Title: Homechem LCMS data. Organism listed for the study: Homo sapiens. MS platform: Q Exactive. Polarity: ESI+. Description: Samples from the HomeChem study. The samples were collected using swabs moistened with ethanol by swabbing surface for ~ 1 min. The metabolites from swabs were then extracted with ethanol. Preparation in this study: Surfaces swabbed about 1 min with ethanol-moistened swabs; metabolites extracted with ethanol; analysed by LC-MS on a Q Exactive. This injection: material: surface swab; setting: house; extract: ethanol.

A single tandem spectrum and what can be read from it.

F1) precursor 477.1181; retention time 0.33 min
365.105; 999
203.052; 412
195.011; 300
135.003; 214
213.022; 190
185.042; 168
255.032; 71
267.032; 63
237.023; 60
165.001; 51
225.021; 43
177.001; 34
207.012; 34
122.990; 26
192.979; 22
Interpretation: Tentative formulas, best first: C22H26ClN4O2S2+, score 0.24.
